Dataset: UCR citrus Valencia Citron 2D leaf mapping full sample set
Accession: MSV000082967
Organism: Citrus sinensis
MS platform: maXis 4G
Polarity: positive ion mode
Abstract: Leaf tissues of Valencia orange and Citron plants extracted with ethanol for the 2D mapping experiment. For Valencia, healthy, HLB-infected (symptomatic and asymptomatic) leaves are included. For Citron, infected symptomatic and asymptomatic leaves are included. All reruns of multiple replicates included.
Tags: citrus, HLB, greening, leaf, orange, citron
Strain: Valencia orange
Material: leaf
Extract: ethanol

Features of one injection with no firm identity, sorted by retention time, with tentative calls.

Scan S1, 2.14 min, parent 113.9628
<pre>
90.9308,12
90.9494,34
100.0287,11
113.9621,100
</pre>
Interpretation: Likely inorganic or metal-containing ion. This scan alone may not settle the call.

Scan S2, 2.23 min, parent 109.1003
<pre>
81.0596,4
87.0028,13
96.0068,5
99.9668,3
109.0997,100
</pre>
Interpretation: Ion formula probably C8H13+. This scan alone may not settle the call.

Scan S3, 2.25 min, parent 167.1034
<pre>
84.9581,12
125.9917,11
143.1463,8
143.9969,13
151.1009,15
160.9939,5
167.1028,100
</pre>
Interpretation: Ion formula probably C6H11N6+. This scan alone may not settle the call.

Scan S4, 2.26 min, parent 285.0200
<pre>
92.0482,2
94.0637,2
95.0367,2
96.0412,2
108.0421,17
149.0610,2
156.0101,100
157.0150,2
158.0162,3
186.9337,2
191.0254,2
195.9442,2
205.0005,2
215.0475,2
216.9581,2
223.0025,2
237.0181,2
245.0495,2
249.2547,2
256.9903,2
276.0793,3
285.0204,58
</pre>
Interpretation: Likely Sulfachloropyridazine, Nc1ccc(S(=O)(=O)Nc2ccc(Cl)nn2)cc1 (C10H9ClN4O2S, [M+H]+). Class: Benzene and substituted derivatives.
Peaks: 156.0101 = C6H6NO2S+; 285.0204 = C10H10ClN4O2S+ precursor
Candidates for C10H9ClN4O2S [M+H]+, with the chance of each: Sulfachloropyridazine, Nc1ccc(S(=O)(=O)Nc2ccc(Cl)nn2)cc1 (79%); Sulfaclozine, Nc1ccc(S(=O)(=O)Nc2cncc(Cl)n2)cc1 (15%); sulfachlorpyrazine, Nc1ccc(S(=O)(=O)Nc2cnc(Cl)cn2)cc1 (3%); other (3%)

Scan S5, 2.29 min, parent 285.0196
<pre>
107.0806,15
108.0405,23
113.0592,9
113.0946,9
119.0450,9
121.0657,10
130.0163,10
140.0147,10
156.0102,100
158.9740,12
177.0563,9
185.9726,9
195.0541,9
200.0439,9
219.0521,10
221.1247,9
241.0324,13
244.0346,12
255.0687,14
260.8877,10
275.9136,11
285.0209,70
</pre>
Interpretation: Tentatively Sulfachloropyridazine, Nc1ccc(S(=O)(=O)Nc2ccc(Cl)nn2)cc1 (C10H9ClN4O2S, [M+H]+). Class: Benzene and substituted derivatives.
Peaks: 113.0592 = C6H9O2+; 121.0657 = C8H9O+; 130.0163 = C4H5ClN3+; 156.0102 = C6H6NO2S+; 200.0439 = C10H6N3O2+; 285.0209 = C10H10ClN4O2S+ precursor
Candidates for C10H9ClN4O2S [M+H]+, with the chance of each: Sulfachloropyridazine, Nc1ccc(S(=O)(=O)Nc2ccc(Cl)nn2)cc1 (56%); Sulfaclozine, Nc1ccc(S(=O)(=O)Nc2cncc(Cl)n2)cc1 (25%); other (19%)

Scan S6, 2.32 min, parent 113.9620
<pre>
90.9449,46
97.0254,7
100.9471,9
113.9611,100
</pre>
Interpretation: Likely inorganic or metal-containing ion.

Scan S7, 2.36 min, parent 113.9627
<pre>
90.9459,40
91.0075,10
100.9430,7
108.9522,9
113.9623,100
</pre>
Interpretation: Likely inorganic or metal-containing ion. This scan alone may not settle the call.

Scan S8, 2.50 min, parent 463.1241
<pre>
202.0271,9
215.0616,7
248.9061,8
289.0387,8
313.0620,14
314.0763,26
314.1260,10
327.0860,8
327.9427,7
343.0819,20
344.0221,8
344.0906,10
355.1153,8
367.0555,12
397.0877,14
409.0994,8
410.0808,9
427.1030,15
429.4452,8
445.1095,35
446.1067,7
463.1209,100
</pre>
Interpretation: Ion formula probably C22H23O11+.

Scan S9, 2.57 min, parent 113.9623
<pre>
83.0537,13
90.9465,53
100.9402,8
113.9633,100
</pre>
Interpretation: Likely inorganic or metal-containing ion. This scan alone may not settle the call.

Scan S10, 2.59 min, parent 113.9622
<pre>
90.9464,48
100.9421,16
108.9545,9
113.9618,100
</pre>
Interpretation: Likely inorganic or metal-containing ion. This scan alone may not settle the call.

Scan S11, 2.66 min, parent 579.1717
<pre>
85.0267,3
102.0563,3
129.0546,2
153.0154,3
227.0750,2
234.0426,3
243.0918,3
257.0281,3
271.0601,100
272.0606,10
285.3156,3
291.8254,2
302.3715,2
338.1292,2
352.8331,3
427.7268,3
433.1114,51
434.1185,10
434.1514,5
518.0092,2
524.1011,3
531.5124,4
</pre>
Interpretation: [M+H]+ of C27H30O14; a weak lead is Isorhoifolin, CC1OC(OCC2OC(Oc3cc(O)c4c(=O)cc(-c5ccc(O)cc5)oc4c3)C(O)C(O)C2O)C(O)C(O)C1O or something close to it.
Peaks: 271.0601 = C15H11O5+; 433.1114 = C21H21O10+
Candidates for C27H30O14 [M+H]+, with the chance of each: Isorhoifolin, CC1OC(OCC2OC(Oc3cc(O)c4c(=O)cc(-c5ccc(O)cc5)oc4c3)C(O)C(O)C2O)C(O)C(O)C1O (66%); other (34%)

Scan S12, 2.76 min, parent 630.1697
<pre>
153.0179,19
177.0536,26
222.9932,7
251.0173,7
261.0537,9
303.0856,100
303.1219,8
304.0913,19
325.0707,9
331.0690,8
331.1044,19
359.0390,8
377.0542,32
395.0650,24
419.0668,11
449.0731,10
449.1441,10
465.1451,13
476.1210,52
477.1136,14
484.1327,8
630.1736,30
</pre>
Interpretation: Formula candidates: C26H32NO17+, score 0.12.

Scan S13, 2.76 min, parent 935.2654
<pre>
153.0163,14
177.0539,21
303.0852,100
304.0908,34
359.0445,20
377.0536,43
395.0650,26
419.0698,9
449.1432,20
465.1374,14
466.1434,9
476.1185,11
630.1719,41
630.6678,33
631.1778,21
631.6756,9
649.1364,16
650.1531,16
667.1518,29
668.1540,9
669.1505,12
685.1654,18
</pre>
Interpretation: Likely formula C39H50O26 ([M+H]+, ion C39H51O26+).
Peaks: 177.0539 = C10H9O3+; 303.0852 = C16H15O6+; 359.0445 = C10H15O14+; 377.0536 = C10H17O15+; 395.0650 = C10H19O16+; 449.1432 = C22H25O10+; 465.1374 = C22H25O11+; 649.1364 = C29H29O17+; 685.1654 = C22H37O24+

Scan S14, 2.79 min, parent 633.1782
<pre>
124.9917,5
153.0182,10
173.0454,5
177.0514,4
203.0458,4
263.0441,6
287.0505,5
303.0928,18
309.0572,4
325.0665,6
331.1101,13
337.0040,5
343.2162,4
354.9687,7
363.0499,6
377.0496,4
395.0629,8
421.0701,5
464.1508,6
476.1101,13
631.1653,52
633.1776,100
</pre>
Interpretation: Ion formula probably C28H34NaO15+.
Peaks: 153.0182 = C7H5O4+; 173.0454 = C7H9O5+; 177.0514 = C8H10NaO3+; 203.0458 = C13H8NaO+; 303.0928 = C9H19O11+; 337.0040 = C10H9O13+; 363.0499 = C11H16NaO12+; 395.0629 = C17H15O11+; 421.0701 = C17H18NaO11+; 633.1776 = C28H34NaO15+ precursor
Candidates for C28H34O15 [M+Na]+, with the chance of each: Neohesperidin, COc1ccc(C2CC(=O)c3c(O)cc(OC4OC(CO)C(O)C(O)C4OC4OC(C)C(O)C(O)C4O)cc3O2)cc1O (10%); other (90%)

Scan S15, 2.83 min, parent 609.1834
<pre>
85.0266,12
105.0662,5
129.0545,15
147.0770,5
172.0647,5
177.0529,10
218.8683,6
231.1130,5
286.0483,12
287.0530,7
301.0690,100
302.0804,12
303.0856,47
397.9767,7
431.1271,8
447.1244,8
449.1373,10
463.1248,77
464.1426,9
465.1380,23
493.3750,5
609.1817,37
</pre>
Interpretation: [M+H]+ of C28H32O15; a weak lead is Diosmin, COc1ccc(-c2cc(=O)c3c(O)cc(OC4OC(COC5OC(C)C(O)C(O)C5O)C(O)C(O)C4O)cc3o2)cc1O or something close to it. Class: Flavonoids.
Peaks: 129.0545 = C6H9O3+; 177.0529 = C10H9O3+; 287.0530 = C15H11O6+; 301.0690 = C16H13O6+; 303.0856 = C16H15O6+; 447.1244 = C22H23O10+; 463.1248 = C22H23O11+; 465.1380 = C22H25O11+; 609.1817 = C28H33O15+ precursor
Candidates for C28H32O15 [M+H]+, with the chance of each: Diosmin, COc1ccc(-c2cc(=O)c3c(O)cc(OC4OC(COC5OC(C)C(O)C(O)C5O)C(O)C(O)C4O)cc3o2)cc1O (66%); Diosmetin-7-O-neohesperidoside, COc1ccc(-c2cc(=O)c3c(O)cc(OC4OC(CO)C(O)C(O)C4OC4OC(C)C(O)C(O)C4O)cc3o2)cc1O (4%); other (30%)
